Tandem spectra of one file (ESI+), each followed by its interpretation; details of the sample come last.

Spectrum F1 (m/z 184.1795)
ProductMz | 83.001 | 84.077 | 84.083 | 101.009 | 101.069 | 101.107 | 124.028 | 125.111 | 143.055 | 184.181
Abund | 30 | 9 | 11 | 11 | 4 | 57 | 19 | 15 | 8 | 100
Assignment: Fragments with one fitting formula: 101.107 C5H13N2+. tR 3.1 min.

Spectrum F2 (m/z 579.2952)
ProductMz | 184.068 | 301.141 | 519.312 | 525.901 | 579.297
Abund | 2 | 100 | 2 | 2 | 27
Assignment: Best ion formula, uncertain: C32H44NaO8+. This scan alone may not settle the call. tR 3.2 min.
Peaks: 301.141 = C16H22NaO4+ | 579.297 = C32H44NaO8+ (precursor)

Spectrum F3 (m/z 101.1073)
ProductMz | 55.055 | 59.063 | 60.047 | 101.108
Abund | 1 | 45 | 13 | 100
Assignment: Likely formula C5H12N2 ([M+H]+, ion C5H13N2+). tR 3.3 min.

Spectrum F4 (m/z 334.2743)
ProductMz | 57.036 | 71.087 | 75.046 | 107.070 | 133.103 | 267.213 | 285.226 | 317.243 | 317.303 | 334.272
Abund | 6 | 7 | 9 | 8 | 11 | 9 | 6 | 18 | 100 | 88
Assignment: Best ion formula, uncertain: C21H36NO2+. tR 3.4 min.

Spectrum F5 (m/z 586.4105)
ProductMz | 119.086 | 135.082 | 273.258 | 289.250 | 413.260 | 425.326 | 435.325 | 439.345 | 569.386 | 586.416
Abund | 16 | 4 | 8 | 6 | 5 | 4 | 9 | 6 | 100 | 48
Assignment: Fragments with one fitting formula: 119.086 C9H11+. tR 3.4 min.

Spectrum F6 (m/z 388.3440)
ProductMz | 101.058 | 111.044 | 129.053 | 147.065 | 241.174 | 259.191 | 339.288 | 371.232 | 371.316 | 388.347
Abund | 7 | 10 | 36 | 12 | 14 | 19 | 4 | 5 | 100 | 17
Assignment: [M+NH4]+ of C22H42O4, probably Di(2-ethylhexyl) adipate, CCCCC(CC)COC(=O)CCCCC(=O)OCC(CC)CCCC. Class: Fatty Acyls. tR 3.6 min.
Structure candidates for C22H42O4 [M+NH4]+, most likely first: Di(2-ethylhexyl) adipate, CCCCC(CC)COC(=O)CCCCC(=O)OCC(CC)CCCC 0.84 | Dioctyl adipate, CCCCCCCCOC(=O)CCCCC(=O)OCCCCCCCC 0.07 | not listed 0.09
Peaks: 111.044 = C6H7O2+ | 147.065 = C6H11O4+ | 259.191 = C14H27O4+ (*OC(=O)CCCCC(=O)OCC(CC)CCCC) | 371.316 = C22H43O4+

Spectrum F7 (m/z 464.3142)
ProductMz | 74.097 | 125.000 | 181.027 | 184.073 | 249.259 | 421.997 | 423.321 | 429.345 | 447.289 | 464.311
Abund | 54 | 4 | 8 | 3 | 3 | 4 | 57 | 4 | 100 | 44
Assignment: Losses from the precursor: NH3 to 447.289. Fragments with one fitting formula: 74.097 C4H12N+. tR 3.7 min.

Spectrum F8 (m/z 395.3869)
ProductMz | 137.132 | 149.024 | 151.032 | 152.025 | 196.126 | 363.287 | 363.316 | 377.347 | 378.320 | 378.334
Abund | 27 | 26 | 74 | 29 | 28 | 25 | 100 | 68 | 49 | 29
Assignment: Fragments with one fitting formula: 137.132 C10H17+. tR 3.7 min.

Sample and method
Source: Mus musculus
Genotype: mdx/mTR mutant
Health: muscular dystrophy model
Material: tibialis anterior skeletal muscle
Method: positive mode
Project: Metabolomics Workbench ST000753 - GNPS - Comparison of the metabolome and lipidome of wild type and mdx/mTR mice
Accession: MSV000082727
